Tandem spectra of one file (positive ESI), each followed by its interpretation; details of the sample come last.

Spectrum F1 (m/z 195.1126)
mz=83.0476 | RelativeIntensity=10; mz=84.0804 | RelativeIntensity=23 | assignment=C5H10N+; mz=84.9646 | RelativeIntensity=14; mz=98.0592 | RelativeIntensity=78 | assignment=C5H8NO+ loss of C5H7NO; mz=107.0482 | RelativeIntensity=82 | assignment=C7H7O+ loss of C3H8N2O; mz=110.0113 | RelativeIntensity=11 | assignment=C4H2N2O2+•; mz=110.0717 | RelativeIntensity=11; mz=110.0871 | RelativeIntensity=14; mz=111.0550 | RelativeIntensity=11 | assignment=C5H7N2O+ loss of C5H8O; mz=125.9737 | RelativeIntensity=11; mz=135.0442 | RelativeIntensity=100 | assignment=C8H7O2+ loss of C2H8N2; mz=137.0470 | RelativeIntensity=11; mz=149.1065 | RelativeIntensity=10 | assignment=C9H13N2+ loss of CH2O2; mz=165.0999 | RelativeIntensity=12; mz=167.0710 | RelativeIntensity=12; mz=167.0898 | RelativeIntensity=13; mz=170.0587 | RelativeIntensity=11; mz=195.1115 | RelativeIntensity=64 | assignment=C10H15N2O2+ (precursor)
ID: Ion formula probably C10H15N2O2+. Retention 128 s.

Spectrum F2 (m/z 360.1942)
mz=86.0961 | RelativeIntensity=18 | assignment=C5H12N+; mz=104.0529 | RelativeIntensity=29 | assignment=C4H10NS+; mz=120.0810 | RelativeIntensity=5 | assignment=C8H10N+; mz=132.1014 | RelativeIntensity=4 | assignment=C6H14NO2+; mz=141.1035 | RelativeIntensity=3; mz=153.1026 | RelativeIntensity=4 | assignment=C8H13N2O+; mz=183.1130 | RelativeIntensity=3; mz=183.1490 | RelativeIntensity=5 | assignment=C10H19N2O+; mz=200.1397 | RelativeIntensity=3; mz=201.1061 | RelativeIntensity=7 | assignment=C9H17N2OS+; mz=212.0932 | RelativeIntensity=4; mz=217.1326 | RelativeIntensity=6 | assignment=C13H17N2O+; mz=229.1178 | RelativeIntensity=3; mz=229.1555 | RelativeIntensity=100 | assignment=C11H21N2O3+; mz=230.1578 | RelativeIntensity=9; mz=263.1399 | RelativeIntensity=12 | assignment=C14H19N2O3+ loss of C2H11NOS; mz=312.1915 | RelativeIntensity=3; mz=360.1963 | RelativeIntensity=4 | assignment=C16H30N3O4S+ (precursor)
ID: Tentatively Met-Pro-Ile, CCC(C)C(NC(=O)C1CCCN1C(=O)C(N)CCSC)C(=O)O or a related isomer (C16H29N3O4S, [M+H]+). Retention 150 s.
Candidates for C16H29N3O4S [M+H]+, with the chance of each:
  Met-Pro-Ile, CCC(C)C(NC(=O)C1CCCN1C(=O)C(N)CCSC)C(=O)O, p=0.11
  Met-Pro-Leu, CSCCC(N)C(=O)N1CCCC1C(=O)NC(CC(C)C)C(=O)O, p=0.05
  none of these, p=0.84

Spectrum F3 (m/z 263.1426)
mz=84.0435 | RelativeIntensity=13 | assignment=C4H6NO+; mz=84.0812 | RelativeIntensity=17 | assignment=C5H10N+; mz=86.0965 | RelativeIntensity=100 | assignment=C5H12N+; mz=87.1004 | RelativeIntensity=3; mz=104.0541 | RelativeIntensity=7; mz=110.0712 | RelativeIntensity=8; mz=120.0803 | RelativeIntensity=5 | assignment=C8H10N+; mz=126.0554 | RelativeIntensity=4; mz=129.1038 | RelativeIntensity=17; mz=130.0861 | RelativeIntensity=6 | assignment=C6H12NO2+; mz=133.0324 | RelativeIntensity=8 | assignment=C5H9O2S+; mz=136.0768 | RelativeIntensity=6; mz=147.1118 | RelativeIntensity=8 | assignment=C6H15N2O2+; mz=150.0587 | RelativeIntensity=7 | assignment=C5H12NO2S+; mz=157.1332 | RelativeIntensity=11 | assignment=C8H17N2O+; mz=167.0837 | RelativeIntensity=8; mz=226.1539 | RelativeIntensity=5; mz=244.1672 | RelativeIntensity=15
ID: Tentatively H-Ile-Met-OH, CCC(C)C(N)C(=O)NC(CCSC)C(=O)O or a related isomer (C11H22N2O3S, [M+H]+). Likely class: Carboxylic acids and derivatives. Retention 134 s.
Candidates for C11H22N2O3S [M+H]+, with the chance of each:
  Leu-met, CSCCC(NC(=O)C(N)CC(C)C)C(=O)O, p=0.17
  H-Ile-Met-OH, CCC(C)C(N)C(=O)NC(CCSC)C(=O)O, p=0.06
  none of these, p=0.77

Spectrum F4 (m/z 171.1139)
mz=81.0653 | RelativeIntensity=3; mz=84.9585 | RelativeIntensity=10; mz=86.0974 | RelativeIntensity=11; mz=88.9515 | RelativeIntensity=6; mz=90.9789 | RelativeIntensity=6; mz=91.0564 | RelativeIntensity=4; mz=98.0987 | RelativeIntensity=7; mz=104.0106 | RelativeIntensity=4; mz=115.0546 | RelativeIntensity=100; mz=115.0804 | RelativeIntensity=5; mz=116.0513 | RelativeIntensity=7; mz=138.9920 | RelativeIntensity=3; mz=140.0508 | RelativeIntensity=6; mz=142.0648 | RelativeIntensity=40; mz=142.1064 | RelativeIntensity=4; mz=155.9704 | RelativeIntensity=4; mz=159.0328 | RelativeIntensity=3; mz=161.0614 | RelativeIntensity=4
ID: Ion formula probably C8H15N2O2+. Some main peaks are unassigned, so the spectrum may be mixed. Retention 126 s.

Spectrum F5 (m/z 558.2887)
mz=97.0276 | RelativeIntensity=14 | assignment=C5H5O2+; mz=114.0672 | RelativeIntensity=12; mz=129.1055 | RelativeIntensity=14; mz=130.0499 | RelativeIntensity=13 | assignment=C5H8NO3+; mz=141.1029 | RelativeIntensity=12 | assignment=C7H13N2O+; mz=147.0786 | RelativeIntensity=12 | assignment=C8H9N3+•; mz=155.0820 | RelativeIntensity=17 | assignment=C7H11N2O2+; mz=156.0710 | RelativeIntensity=12; mz=171.0765 | RelativeIntensity=100 | assignment=C7H11N2O3+; mz=189.0866 | RelativeIntensity=17 | assignment=C7H13N2O4+; mz=257.1680 | RelativeIntensity=12; mz=260.1570 | RelativeIntensity=15; mz=262.0510 | RelativeIntensity=12; mz=284.1595 | RelativeIntensity=39 | assignment=C13H22N3O4+; mz=299.1313 | RelativeIntensity=13 | assignment=C7H19N6O7+; mz=384.2242 | RelativeIntensity=21; mz=430.2323 | RelativeIntensity=63; mz=439.2405 | RelativeIntensity=12 | assignment=C17H35N4O9+
ID: Ion C23H40N7O9+, likely [M+H]+ of C23H39N7O9; structure open. Likely class: Carboxylic acids and derivatives. A better scan would help confirm this. Retention 132 s.

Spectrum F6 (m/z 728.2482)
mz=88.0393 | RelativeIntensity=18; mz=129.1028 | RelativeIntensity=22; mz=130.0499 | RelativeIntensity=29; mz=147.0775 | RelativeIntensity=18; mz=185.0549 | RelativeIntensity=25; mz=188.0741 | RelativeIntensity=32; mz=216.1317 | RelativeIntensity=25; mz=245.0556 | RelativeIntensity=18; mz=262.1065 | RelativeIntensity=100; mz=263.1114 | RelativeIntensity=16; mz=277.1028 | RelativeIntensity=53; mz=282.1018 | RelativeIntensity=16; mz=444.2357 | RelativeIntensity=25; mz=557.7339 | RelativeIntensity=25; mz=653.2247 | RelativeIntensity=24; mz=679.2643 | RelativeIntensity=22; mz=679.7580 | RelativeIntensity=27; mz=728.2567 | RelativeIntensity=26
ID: Low-mass fragments fit 130.0499 C5H8NO3+, 129.1028 C6H13N2O+, 88.0393 C3H6NO2+. Retention 123 s.

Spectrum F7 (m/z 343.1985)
mz=84.0452 | RelativeIntensity=15 | assignment=C4H6NO+; mz=84.0809 | RelativeIntensity=34 | assignment=C5H10N+; mz=86.0972 | RelativeIntensity=43 | assignment=C5H12N+; mz=100.0748 | RelativeIntensity=12 | assignment=C5H10NO+; mz=110.0722 | RelativeIntensity=76 | assignment=C5H8N3+; mz=120.0802 | RelativeIntensity=10 | assignment=C8H10N+; mz=127.0856 | RelativeIntensity=56; mz=129.1010 | RelativeIntensity=22; mz=136.0759 | RelativeIntensity=13 | assignment=C8H10NO+; mz=155.0806 | RelativeIntensity=100 | assignment=C7H11N2O2+; mz=159.0852 | RelativeIntensity=10; mz=167.0822 | RelativeIntensity=11 | assignment=C8H11N2O2+; mz=173.0885 | RelativeIntensity=16; mz=183.1504 | RelativeIntensity=22; mz=189.1211 | RelativeIntensity=12; mz=217.1354 | RelativeIntensity=23; mz=227.1119 | RelativeIntensity=13; mz=255.1160 | RelativeIntensity=13
ID: Ion formula probably C15H27N4O5+. A better scan would help confirm this. Retention 116 s.

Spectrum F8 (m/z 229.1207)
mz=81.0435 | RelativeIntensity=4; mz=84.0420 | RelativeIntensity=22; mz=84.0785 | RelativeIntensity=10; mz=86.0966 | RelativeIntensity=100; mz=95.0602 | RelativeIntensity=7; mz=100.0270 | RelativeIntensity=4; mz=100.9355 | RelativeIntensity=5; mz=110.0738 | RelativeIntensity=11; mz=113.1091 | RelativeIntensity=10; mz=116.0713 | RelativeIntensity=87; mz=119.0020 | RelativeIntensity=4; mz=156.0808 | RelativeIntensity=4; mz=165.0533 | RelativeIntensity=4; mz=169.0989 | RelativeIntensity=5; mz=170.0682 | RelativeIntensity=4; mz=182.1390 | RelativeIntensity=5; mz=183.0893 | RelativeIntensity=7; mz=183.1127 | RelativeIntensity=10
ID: Low-mass fragments fit 116.0713 C5H10NO2+, 95.0602 C5H7N2+, 86.0966 C5H12N+. Often a marker: 86.0966 (leucine or isoleucine immonium); isomers are possible. Retention 129 s.

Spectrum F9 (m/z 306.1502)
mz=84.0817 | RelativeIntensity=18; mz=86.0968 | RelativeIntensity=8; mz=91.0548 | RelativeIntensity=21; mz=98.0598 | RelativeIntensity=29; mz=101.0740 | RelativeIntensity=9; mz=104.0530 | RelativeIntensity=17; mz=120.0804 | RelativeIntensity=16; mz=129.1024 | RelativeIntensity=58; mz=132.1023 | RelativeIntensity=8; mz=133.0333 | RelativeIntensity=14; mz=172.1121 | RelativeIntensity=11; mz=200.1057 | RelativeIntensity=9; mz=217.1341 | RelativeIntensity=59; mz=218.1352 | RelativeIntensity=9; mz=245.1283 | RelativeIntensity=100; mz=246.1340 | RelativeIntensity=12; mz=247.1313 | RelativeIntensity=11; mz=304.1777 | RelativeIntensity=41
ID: Ion formula probably C12H24N3O4S+. A better scan would help confirm this. Retention 125 s.

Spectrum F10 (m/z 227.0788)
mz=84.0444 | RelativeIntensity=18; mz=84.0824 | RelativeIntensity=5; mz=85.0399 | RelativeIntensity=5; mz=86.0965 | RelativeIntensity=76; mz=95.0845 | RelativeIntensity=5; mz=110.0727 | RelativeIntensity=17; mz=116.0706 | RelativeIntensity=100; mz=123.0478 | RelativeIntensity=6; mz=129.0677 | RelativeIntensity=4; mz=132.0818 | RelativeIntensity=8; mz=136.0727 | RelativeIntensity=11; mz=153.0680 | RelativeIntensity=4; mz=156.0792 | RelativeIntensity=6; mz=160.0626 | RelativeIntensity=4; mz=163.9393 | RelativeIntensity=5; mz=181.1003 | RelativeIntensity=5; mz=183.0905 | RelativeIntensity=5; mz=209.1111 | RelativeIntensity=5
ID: Low-mass fragments fit 116.0706 C5H10NO2+, 86.0965 C5H12N+, 85.0399 C3H5N2O+, 84.0444 C4H6NO+. Often a marker: 86.0965 (leucine or isoleucine immonium), 84.0444 (glutamate or glutamine fragment); isomers are possible. Retention 123 s.

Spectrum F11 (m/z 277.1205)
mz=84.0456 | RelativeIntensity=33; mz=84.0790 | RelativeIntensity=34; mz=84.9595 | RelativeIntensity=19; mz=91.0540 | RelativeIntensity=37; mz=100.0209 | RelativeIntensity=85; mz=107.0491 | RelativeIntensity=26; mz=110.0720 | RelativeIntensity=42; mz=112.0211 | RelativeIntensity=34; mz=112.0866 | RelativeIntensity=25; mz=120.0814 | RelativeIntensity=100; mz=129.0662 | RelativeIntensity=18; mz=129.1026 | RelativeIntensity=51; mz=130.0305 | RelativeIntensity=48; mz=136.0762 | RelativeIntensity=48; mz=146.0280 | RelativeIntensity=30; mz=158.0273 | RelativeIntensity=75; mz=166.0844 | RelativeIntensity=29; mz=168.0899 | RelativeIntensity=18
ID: Low-mass fragments fit 136.0762 C8H10NO+, 129.1026 C6H13N2O+, 120.0814 C8H10N+, 112.0866 C5H10N3+, 91.0540 C7H7+. Often a marker: 136.0762 (tyrosine immonium), 120.0814 (phenylalanine immonium), 91.0540 (benzyl or tropylium); isomers are possible. Retention 130 s.

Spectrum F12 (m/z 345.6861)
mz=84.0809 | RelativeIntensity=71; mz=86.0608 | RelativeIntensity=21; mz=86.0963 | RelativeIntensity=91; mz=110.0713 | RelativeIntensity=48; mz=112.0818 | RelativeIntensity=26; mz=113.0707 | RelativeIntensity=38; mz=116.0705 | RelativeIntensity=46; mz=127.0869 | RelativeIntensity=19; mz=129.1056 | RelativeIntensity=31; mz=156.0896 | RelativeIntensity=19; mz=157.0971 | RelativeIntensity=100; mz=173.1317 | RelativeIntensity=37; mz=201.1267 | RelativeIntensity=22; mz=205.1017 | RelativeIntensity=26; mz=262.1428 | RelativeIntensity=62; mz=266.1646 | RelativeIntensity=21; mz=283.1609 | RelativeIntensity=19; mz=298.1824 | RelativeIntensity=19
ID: Low-mass fragments fit 127.0869 C6H11N2O+, 116.0705 C5H10NO2+, 113.0707 C5H9N2O+, 86.0963 C5H12N+, 86.0608 C4H8NO+, 84.0809 C5H10N+. Often a marker: 86.0963 (leucine or isoleucine immonium), 84.0809 (lysine or pipecolate immonium); isomers are possible. Retention 130 s.

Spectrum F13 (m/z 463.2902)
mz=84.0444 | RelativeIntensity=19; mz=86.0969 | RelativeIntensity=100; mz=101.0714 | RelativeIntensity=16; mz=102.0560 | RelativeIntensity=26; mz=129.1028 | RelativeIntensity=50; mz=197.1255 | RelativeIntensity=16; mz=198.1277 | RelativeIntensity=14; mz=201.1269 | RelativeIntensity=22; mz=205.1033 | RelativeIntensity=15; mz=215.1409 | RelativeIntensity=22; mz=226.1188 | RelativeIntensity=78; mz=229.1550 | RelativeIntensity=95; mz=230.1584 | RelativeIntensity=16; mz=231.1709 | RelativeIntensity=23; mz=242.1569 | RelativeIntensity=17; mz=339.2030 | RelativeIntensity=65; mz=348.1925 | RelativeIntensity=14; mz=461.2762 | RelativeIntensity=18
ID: Low-mass fragments fit 129.1028 C6H13N2O+, 101.0714 C4H9N2O+, 86.0969 C5H12N+, 84.0444 C4H6NO+. Often a marker: 86.0969 (leucine or isoleucine immonium), 84.0444 (glutamate or glutamine fragment); isomers are possible. Retention 158 s.

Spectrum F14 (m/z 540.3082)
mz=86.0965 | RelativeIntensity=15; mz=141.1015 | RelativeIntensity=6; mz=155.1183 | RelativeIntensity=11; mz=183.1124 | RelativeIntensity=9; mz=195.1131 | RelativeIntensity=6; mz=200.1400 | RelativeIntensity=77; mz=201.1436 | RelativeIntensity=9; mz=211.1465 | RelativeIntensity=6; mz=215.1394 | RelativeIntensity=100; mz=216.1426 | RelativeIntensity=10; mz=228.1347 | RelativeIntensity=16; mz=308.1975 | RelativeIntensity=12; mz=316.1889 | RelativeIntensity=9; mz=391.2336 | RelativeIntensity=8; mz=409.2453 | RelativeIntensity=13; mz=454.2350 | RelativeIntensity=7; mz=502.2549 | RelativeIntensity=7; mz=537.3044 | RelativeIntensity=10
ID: Low-mass fragments fit 155.1183 C8H15N2O+, 86.0965 C5H12N+. Retention 159 s.

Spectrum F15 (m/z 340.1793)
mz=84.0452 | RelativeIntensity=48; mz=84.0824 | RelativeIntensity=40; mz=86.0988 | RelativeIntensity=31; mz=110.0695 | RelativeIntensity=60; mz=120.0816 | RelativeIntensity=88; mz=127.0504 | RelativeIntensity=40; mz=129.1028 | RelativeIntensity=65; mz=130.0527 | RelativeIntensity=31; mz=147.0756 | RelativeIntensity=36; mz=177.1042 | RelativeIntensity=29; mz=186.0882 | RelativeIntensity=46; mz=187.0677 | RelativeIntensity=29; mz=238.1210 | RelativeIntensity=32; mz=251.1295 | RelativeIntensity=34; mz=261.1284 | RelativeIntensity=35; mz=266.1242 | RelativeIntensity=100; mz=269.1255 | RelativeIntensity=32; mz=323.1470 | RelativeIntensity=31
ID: Low-mass fragments fit 129.1028 C6H13N2O+, 120.0816 C8H10N+, 84.0452 C4H6NO+. Often a marker: 120.0816 (phenylalanine immonium), 84.0452 (glutamate or glutamine fragment); isomers are possible. Retention 131 s.

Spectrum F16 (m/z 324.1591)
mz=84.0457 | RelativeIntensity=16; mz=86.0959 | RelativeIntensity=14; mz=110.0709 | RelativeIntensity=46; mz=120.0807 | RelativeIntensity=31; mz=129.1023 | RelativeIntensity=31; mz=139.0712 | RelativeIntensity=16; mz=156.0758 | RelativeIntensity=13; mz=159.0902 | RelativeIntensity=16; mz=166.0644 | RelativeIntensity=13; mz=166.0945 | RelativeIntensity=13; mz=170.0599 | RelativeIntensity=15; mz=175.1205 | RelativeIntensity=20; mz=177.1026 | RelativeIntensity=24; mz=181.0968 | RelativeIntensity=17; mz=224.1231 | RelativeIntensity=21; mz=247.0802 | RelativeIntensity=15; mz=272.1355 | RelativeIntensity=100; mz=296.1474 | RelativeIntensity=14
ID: Ion formula probably C20H22NO3+. A better scan would help confirm this. Some main peaks are unassigned, so the spectrum may be mixed. Retention 129 s.

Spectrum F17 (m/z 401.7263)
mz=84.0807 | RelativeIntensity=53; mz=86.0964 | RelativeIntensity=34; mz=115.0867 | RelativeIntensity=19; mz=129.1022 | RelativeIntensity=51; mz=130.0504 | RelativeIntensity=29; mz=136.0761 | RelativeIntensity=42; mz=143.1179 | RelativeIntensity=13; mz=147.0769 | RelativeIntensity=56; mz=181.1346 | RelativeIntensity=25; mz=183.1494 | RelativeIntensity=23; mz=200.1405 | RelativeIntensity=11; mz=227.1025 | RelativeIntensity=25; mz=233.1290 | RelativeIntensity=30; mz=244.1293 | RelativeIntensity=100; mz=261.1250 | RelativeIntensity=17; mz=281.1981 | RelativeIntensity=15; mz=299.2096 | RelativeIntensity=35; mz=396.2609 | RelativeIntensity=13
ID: Low-mass fragments fit 136.0761 C8H10NO+, 130.0504 C5H8NO3+, 115.0867 C5H11N2O+, 86.0964 C5H12N+, 84.0807 C5H10N+. Often a marker: 136.0761 (tyrosine immonium), 86.0964 (leucine or isoleucine immonium), 84.0807 (lysine or pipecolate immonium); isomers are possible. Retention 139 s.

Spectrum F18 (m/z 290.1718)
mz=84.0455 | RelativeIntensity=28; mz=84.0809 | RelativeIntensity=17 | assignment=C5H10N+; mz=86.0971 | RelativeIntensity=39 | assignment=C5H12N+; mz=87.1002 | RelativeIntensity=19; mz=95.0583 | RelativeIntensity=14; mz=110.0713 | RelativeIntensity=18 | assignment=C5H8N3+; mz=120.0813 | RelativeIntensity=17 | assignment=C8H10N+; mz=129.1002 | RelativeIntensity=43; mz=130.0656 | RelativeIntensity=15 | assignment=C9H8N+; mz=131.0818 | RelativeIntensity=15 | assignment=C5H11N2O2+; mz=132.1012 | RelativeIntensity=43 | assignment=C6H14NO2+; mz=143.1174 | RelativeIntensity=100 | assignment=C7H15N2O+; mz=146.0626 | RelativeIntensity=13; mz=171.1169 | RelativeIntensity=13; mz=189.1236 | RelativeIntensity=34 | assignment=C8H17N2O3+; mz=215.1387 | RelativeIntensity=30 | assignment=C10H19N2O3+ loss of C2H5NO2; mz=240.1335 | RelativeIntensity=17 | assignment=C11H18N3O3+ loss of CH6O2; mz=261.0589 | RelativeIntensity=20
ID: Ion formula C12H24N3O5+; adduct and structure open. A better scan would help confirm this. Retention 125 s.
Candidates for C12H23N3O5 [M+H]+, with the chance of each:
  Thr-Gly-Ile, CCC(C)C(NC(=O)CNC(=O)C(N)C(C)O)C(=O)O, p=0.06
  Thr-Gly-Leu, CC(C)CC(NC(=O)CNC(=O)C(N)C(C)O)C(=O)O, p=0.06
  Ser-Ala-Ile, CCC(C)C(NC(=O)C(C)NC(=O)C(N)CO)C(=O)O, p=0.05
  Ala-Ser-Ile, CCC(C)C(NC(=O)C(CO)NC(=O)C(C)N)C(=O)O, p=0.04
  none of these, p=0.79

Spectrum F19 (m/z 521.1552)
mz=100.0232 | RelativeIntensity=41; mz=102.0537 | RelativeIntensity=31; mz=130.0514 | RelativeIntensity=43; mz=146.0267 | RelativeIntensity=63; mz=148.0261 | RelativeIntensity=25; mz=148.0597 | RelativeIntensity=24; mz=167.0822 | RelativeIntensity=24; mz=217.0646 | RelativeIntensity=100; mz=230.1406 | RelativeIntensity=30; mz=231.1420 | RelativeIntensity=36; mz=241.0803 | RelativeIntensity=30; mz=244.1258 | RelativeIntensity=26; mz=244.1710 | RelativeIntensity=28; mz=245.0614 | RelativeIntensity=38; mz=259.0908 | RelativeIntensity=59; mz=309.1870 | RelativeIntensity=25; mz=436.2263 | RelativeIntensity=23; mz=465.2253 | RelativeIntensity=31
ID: Unknown. Retention 123 s.

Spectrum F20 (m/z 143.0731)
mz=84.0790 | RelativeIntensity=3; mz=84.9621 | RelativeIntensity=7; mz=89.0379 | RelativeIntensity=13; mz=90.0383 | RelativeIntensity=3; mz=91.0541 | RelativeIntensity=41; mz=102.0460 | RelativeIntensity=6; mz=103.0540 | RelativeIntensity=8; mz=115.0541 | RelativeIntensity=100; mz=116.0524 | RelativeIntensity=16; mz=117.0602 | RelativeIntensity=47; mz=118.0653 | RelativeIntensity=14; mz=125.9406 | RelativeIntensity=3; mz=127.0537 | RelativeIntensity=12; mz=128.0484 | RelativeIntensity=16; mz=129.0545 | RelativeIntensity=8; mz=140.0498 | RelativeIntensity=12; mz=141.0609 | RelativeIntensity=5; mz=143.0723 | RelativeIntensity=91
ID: Low-mass fragments fit 127.0537 C10H7+, 115.0541 C9H7+, 103.0540 C8H7+, 89.0379 C7H5+. Retention 122 s.

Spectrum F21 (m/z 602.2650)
mz=84.0812 | RelativeIntensity=10 | assignment=C5H10N+; mz=86.0584 | RelativeIntensity=11; mz=102.0565 | RelativeIntensity=13; mz=115.0898 | RelativeIntensity=15; mz=143.0803 | RelativeIntensity=13; mz=147.0754 | RelativeIntensity=20; mz=171.0745 | RelativeIntensity=16 | assignment=C5H9N5O2+•; mz=186.0925 | RelativeIntensity=11; mz=187.1071 | RelativeIntensity=10 | assignment=C8H15N2O3+; mz=201.1231 | RelativeIntensity=18 | assignment=C9H17N2O3+; mz=227.1024 | RelativeIntensity=12 | assignment=C10H15N2O4+; mz=244.1276 | RelativeIntensity=100 | assignment=C16H20S+•; mz=245.1298 | RelativeIntensity=13; mz=268.1274 | RelativeIntensity=18; mz=301.1508 | RelativeIntensity=20 | assignment=C12H21N4O5+; mz=413.1804 | RelativeIntensity=13; mz=414.1992 | RelativeIntensity=44; mz=415.1979 | RelativeIntensity=38 | assignment=C21H27N4O5+
ID: Ion formula probably C29H40N5O7S+. This ion alone may not settle the call. Retention 132 s.

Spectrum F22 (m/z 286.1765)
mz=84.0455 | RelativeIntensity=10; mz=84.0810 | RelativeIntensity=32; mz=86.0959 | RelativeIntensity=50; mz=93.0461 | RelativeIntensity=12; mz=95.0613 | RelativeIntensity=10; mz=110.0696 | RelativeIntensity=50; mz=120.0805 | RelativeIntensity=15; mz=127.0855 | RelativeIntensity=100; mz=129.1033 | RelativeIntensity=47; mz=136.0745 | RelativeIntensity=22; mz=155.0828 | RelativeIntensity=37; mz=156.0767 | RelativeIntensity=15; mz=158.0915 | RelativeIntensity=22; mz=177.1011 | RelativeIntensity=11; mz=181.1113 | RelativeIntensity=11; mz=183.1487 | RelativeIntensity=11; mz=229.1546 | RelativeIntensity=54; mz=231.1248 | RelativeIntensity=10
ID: Ion C13H24N3O4+, likely [M+H]+ of C13H23N3O4; structure open. Retention 133 s.

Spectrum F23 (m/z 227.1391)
mz=80.0506 | RelativeIntensity=9; mz=84.0445 | RelativeIntensity=7 | assignment=C4H6NO+; mz=86.0600 | RelativeIntensity=100 | assignment=C4H8NO+; mz=86.0968 | RelativeIntensity=44 | assignment=C5H12N+; mz=114.0553 | RelativeIntensity=57 | assignment=C5H8NO2+; mz=114.0913 | RelativeIntensity=39 | assignment=C6H12NO+; mz=125.0695 | RelativeIntensity=19; mz=136.1116 | RelativeIntensity=24 | assignment=C9H14N+ loss of C2H5NO3; mz=137.1131 | RelativeIntensity=7; mz=143.0802 | RelativeIntensity=12; mz=153.1401 | RelativeIntensity=15; mz=158.0269 | RelativeIntensity=12; mz=170.0689 | RelativeIntensity=16 | assignment=C7H10N2O3+•; mz=181.1342 | RelativeIntensity=16 | assignment=C10H17N2O+ loss of CH2O2; mz=183.0922 | RelativeIntensity=80; mz=199.1456 | RelativeIntensity=18; mz=212.0381 | RelativeIntensity=49; mz=227.1394 | RelativeIntensity=92 | assignment=C11H19N2O3+ (precursor)
ID: Likely cyclo(L-Leu-L-4-Hyp), CC(C)CC1NC(=O)C2CC(O)CN2C1=O or a close isomer (C11H18N2O3, [M+H]+). Likely class: Carboxylic acids and derivatives. Retention 148 s.
Candidates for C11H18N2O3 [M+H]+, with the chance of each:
  cyclo(L-Leu-L-4-Hyp), CC(C)CC1NC(=O)C2CC(O)CN2C1=O, p=0.25
  CC(C)CC1NC(=O)C2C(O)CCN2C1=O, p=0.13
  CCC(C)C1NC(=O)C2CC(O)CN2C1=O, p=0.05
  none of these, p=0.57

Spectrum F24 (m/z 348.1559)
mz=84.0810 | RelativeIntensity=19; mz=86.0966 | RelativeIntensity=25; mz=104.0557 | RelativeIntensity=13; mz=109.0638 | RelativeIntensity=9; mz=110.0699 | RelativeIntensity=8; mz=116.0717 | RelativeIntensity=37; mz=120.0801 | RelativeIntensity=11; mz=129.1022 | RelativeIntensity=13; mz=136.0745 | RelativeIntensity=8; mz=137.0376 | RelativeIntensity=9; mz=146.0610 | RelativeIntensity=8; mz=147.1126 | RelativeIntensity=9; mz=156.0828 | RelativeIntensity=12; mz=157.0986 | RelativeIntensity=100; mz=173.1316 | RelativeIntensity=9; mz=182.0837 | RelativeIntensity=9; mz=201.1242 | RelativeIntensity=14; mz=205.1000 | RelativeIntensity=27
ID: Ion formula probably C17H22N3O5+. A better scan would help confirm this. Retention 128 s.

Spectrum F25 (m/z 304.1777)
mz=86.0953 | RelativeIntensity=6; mz=91.0544 | RelativeIntensity=9 | assignment=C7H7+; mz=98.0595 | RelativeIntensity=18 | assignment=C5H8NO+; mz=110.0728 | RelativeIntensity=4; mz=120.0809 | RelativeIntensity=10 | assignment=C8H10N+; mz=129.1030 | RelativeIntensity=9 | assignment=C6H13N2O+; mz=143.1207 | RelativeIntensity=4; mz=172.1121 | RelativeIntensity=7 | assignment=C12H14N+; mz=175.0859 | RelativeIntensity=9 | assignment=C10H11N2O+; mz=188.0759 | RelativeIntensity=4; mz=200.1060 | RelativeIntensity=11 | assignment=C13H14NO+; mz=217.1339 | RelativeIntensity=51 | assignment=C13H17N2O+ loss of C2H5N3O; mz=218.1354 | RelativeIntensity=3; mz=245.1283 | RelativeIntensity=100 | assignment=C14H17N2O2+ loss of CH5N3; mz=246.1312 | RelativeIntensity=13; mz=247.1311 | RelativeIntensity=4; mz=287.1522 | RelativeIntensity=9; mz=304.1777 | RelativeIntensity=21 | assignment=C15H22N5O2+ (precursor)
ID: Likely N=C(N)NCCCC1NC(=O)C(Cc2ccccc2)NC1=O or a close isomer (C15H21N5O2, [M+H]+). Likely class: Carboxylic acids and derivatives. Retention 118 s.
Candidates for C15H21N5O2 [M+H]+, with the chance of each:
  N=C(N)NCCCC1NC(=O)C(Cc2ccccc2)NC1=O, p=0.73
  none of these, p=0.27

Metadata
Organism or sample type: Parvimonas micra
Instrument: maXis
Time: 72 h anaerobic incubation
Extract: methanol
Method: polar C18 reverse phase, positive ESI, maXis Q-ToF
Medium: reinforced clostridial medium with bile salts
Material: bacterial culture
Strain: Parvimonas micra CC57A
Study: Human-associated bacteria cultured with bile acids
